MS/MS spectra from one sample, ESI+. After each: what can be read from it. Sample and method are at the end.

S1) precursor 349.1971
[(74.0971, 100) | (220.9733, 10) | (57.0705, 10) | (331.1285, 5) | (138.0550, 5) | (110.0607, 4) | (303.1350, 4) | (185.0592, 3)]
Low-mass fragments fit 74.0971 C4H12N+. Formula candidates: C15H29N2O7+, score 0.46. Retention 1.3 min.

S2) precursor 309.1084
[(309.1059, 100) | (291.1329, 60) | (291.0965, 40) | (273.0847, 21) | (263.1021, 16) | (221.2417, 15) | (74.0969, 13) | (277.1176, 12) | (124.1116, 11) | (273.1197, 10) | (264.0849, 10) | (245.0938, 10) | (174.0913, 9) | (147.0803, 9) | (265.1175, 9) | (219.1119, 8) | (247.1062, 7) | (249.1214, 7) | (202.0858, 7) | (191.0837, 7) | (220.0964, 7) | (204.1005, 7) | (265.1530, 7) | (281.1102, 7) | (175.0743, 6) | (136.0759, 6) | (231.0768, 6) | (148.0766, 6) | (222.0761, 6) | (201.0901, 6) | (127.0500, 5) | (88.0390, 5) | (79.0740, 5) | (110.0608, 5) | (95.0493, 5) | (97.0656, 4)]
Losses from the precursor: CH2O2 + H2O to 245.0938. Low-mass fragments fit 136.0759 C8H10NO+, 110.0608 C6H8NO+, 95.0493 C6H7O+, 74.0969 C4H12N+. Retention 1.2 min.

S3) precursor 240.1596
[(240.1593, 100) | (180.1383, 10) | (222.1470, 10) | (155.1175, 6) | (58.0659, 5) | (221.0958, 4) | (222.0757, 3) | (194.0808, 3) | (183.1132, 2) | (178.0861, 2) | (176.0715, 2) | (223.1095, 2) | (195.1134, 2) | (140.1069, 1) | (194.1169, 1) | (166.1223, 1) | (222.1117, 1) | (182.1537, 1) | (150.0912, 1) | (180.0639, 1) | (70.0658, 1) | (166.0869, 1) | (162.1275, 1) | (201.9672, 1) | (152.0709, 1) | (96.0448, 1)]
Composition C13H22NO3+; not identified further. Retention 1.2 min.

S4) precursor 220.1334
[(220.1328, 100) C13H18NO2+ precursor | (113.0601, 12) C6H9O2+ | (85.0650, 4) C5H9O+ | (162.0907, 3) | (128.0709, 2) C6H10NO2+ | (88.0760, 2) C4H10NO+ | (202.1227, 2) C13H16NO+ | (126.0544, 2) C6H8NO2+ | (202.0864, 2) | (189.0658, 2) | (160.1124, 1) C11H14N+ | (174.0918, 1) C11H12NO+ | (146.0954, 1) | (170.0812, 1) | (164.0697, 1) | (100.0763, 1) C5H10NO+ | (88.0220, 1) | (174.1272, 1) C12H16N+ | (132.1021, 1) C6H14NO2+ | (205.1579, 1) | (148.0764, 1) C9H10NO+ | (58.9487, 1) | (110.0607, 1) C6H8NO+ | (86.0683, 1) | (111.0440, 1) C6H7O2+ | (159.1023, 1) | (173.8767, 1)]
Likely formula C13H17NO2 ([M+H]+, ion C13H18NO2+). Estimated probability 0.83. Retention 1.3 min.
Possible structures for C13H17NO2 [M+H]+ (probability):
  N-benzyl-5-oxohexanamide, CC(=O)CCCC(=O)NCc1ccccc1 0.08
  N-(4-methylphenyl)-5-oxohexanamide, CC(=O)CCCC(=O)Nc1ccc(C)cc1 0.08
  not listed 0.84

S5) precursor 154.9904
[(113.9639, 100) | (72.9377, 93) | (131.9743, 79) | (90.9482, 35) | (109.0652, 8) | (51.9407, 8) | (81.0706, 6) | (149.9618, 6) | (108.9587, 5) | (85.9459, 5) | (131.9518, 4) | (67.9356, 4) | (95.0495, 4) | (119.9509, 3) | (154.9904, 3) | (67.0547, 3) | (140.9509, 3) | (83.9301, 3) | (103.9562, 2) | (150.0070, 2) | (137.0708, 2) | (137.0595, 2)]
Likely inorganic or metal-containing ion. Estimated probability 0.80. Retention 1.2 min.

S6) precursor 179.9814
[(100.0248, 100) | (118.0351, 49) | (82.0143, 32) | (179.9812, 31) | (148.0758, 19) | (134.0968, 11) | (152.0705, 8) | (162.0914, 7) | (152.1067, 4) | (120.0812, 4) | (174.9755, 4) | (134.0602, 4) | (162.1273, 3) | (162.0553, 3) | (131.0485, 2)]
Losses from the precursor: SO3 to 100.0248. Retention 1.2 min.

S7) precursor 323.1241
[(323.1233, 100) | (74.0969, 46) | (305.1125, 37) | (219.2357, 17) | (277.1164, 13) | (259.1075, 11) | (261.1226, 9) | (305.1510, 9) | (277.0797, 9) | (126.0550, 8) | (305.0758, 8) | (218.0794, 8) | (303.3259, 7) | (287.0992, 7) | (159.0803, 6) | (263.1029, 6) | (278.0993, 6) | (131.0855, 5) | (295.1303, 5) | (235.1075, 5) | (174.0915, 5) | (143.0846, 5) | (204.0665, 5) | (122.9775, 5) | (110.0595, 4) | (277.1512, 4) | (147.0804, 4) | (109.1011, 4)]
Composition C15H19N2O6+; not identified further. Retention 1.3 min.

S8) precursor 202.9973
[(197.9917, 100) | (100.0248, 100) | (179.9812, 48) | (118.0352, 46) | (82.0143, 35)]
Likely magnesium adduct ion: MgC4H7N2O4S+. Estimated probability 0.50. Retention 1.2 min.

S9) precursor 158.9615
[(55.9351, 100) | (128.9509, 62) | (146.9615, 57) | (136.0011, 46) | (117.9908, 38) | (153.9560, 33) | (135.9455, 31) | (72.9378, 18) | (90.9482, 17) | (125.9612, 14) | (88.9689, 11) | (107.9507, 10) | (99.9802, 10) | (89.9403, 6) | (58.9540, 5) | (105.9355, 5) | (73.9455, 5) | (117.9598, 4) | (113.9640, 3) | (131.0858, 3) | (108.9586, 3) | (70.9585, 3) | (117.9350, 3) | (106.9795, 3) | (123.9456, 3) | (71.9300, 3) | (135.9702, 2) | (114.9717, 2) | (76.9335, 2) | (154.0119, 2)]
Likely inorganic or metal-containing ion. Estimated probability 0.80. Retention 1.2 min.

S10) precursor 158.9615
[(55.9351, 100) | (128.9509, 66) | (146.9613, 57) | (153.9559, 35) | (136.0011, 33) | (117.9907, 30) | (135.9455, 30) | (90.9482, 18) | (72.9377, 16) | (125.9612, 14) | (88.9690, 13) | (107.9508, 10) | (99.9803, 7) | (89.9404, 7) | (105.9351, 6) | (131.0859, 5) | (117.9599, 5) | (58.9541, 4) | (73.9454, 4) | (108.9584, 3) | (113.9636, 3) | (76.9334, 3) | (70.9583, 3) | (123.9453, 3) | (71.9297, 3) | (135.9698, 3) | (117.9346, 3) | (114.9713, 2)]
Likely inorganic or metal-containing ion. Estimated probability 0.80. Retention 1.3 min.

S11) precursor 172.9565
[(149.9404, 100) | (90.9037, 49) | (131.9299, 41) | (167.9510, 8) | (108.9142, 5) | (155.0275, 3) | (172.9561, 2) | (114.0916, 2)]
Likely inorganic or metal-containing ion. Estimated probability 0.80. Retention 1.2 min.

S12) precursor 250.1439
[(250.1435, 100) C14H20NO3+ precursor | (232.1354, 7) | (232.0950, 6) | (126.0547, 5) C6H8NO2+ | (204.1016, 4) C12H14NO2+ | (190.1229, 4) C12H16NO+ | (206.1171, 4) C12H16NO2+ | (176.1067, 3) C11H14NO+ | (162.0915, 3) C10H12NO+ | (98.0605, 3) C5H8NO+ | (222.8002, 3) | (124.0760, 3) C7H10NO+ | (140.0705, 3) C7H10NO2+ | (84.0449, 2) C4H6NO+ | (200.0703, 2) | (158.0808, 2) C7H12NO3+ | (138.0547, 2) C7H8NO2+ | (160.0760, 2) C10H10NO+ | (182.0810, 2) C9H12NO3+ | (204.1380, 2) C13H18NO+ | (206.1540, 2) C13H20NO+ | (150.0912, 1) C9H12NO+ | (158.0946, 1) | (235.1200, 1) C13H17NO3+• | (174.8250, 1)]
Composition C14H20NO3+; not identified further. Estimated probability 1.00. Retention 1.3 min.

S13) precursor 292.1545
[(292.1542, 100) C16H22NO4+ precursor | (274.1436, 12) C16H20NO3+ | (74.0969, 3) C4H12N+ | (274.1783, 3) | (96.0810, 3) C6H10N+ | (274.1125, 3) | (228.1379, 2) C15H18NO+ | (202.1235, 2) C13H16NO+ | (264.1223, 2) | (248.1685, 2) | (228.0806, 2) | (132.1758, 2) | (230.1537, 2) C15H20NO+ | (188.1058, 2) | (219.2645, 2) | (73.0358, 2) | (164.9190, 1) | (56.9035, 1)]
Ion formula probably C16H22NO4+. Estimated probability 0.87. Retention 1.3 min.

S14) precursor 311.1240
[(311.1229, 100) C14H19N2O6+ precursor | (136.0759, 64) C8H10NO+ | (293.1117, 58) | (275.1022, 21) | (74.0970, 19) C4H12N+ | (153.1024, 18) C8H13N2O+ | (265.1190, 18) C13H17N2O4+ | (124.0760, 16) C7H10NO+ | (204.1027, 16) C12H14NO2+ | (265.0845, 15) | (248.0919, 12) C13H14NO4+ | (293.0753, 12) | (176.1077, 11) C11H14NO+ | (247.1074, 10) | (249.1242, 10) C13H17N2O3+ | (221.0911, 10) | (204.1385, 9) C13H18NO+ | (293.1460, 9) | (232.1329, 8) | (205.0983, 8) C11H13N2O2+ | (222.0765, 8) C11H12NO4+ | (275.1362, 8) | (122.0606, 8) C7H8NO+ | (257.9364, 8) | (161.0596, 8) C10H9O2+ | (162.0539, 8) | (250.1077, 8) C13H16NO4+ | (84.0448, 8) C4H6NO+ | (294.0975, 8) C14H16NO6+ | (267.1332, 8) | (89.9174, 7) | (219.0640, 7) | (110.0605, 7) C6H8NO+ | (148.0750, 7) | (247.1425, 7) | (125.0607, 7) C7H9O2+]
Likely formula C14H18N2O6 ([M+H]+, ion C14H19N2O6+). Estimated probability 0.76. Retention 1.2 min.

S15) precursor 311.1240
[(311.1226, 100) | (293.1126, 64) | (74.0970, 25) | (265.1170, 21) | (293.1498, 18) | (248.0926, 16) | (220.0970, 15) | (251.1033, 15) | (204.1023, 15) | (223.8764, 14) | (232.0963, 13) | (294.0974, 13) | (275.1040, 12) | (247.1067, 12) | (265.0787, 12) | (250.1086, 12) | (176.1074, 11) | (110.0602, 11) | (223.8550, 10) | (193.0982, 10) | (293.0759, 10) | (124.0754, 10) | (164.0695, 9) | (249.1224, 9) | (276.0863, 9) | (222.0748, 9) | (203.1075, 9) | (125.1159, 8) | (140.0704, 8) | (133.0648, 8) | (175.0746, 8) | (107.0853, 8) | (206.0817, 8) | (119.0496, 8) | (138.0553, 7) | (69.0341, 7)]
Losses from the precursor: NH3 to 294.0974, 2 H2O to 275.1040, C2H4O2 to 251.1033. Low-mass fragments fit 138.0553 C7H8NO2+, 133.0648 C9H9O+, 110.0602 C6H8NO+, 74.0970 C4H12N+, 69.0341 C4H5O+. Retention 1.3 min.

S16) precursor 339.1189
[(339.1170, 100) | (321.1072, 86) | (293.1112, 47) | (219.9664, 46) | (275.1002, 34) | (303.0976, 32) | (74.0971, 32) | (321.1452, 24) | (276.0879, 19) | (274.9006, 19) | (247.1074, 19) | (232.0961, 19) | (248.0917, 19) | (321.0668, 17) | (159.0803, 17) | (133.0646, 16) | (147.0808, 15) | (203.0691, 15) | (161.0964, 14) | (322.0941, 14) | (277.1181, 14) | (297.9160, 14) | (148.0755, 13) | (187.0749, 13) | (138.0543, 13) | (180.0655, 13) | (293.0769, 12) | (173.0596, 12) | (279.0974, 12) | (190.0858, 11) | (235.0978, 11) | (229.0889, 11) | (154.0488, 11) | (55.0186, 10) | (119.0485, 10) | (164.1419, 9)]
Losses from the precursor: NH3 to 322.0941, 2 H2O to 303.0976, C2H6O to 293.0769, C2H4O2 to 279.0974. Low-mass fragments fit 74.0971 C4H12N+. Retention 1.3 min.

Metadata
Source given for the study: environmental samples
Instrument: Q Exactive
Sample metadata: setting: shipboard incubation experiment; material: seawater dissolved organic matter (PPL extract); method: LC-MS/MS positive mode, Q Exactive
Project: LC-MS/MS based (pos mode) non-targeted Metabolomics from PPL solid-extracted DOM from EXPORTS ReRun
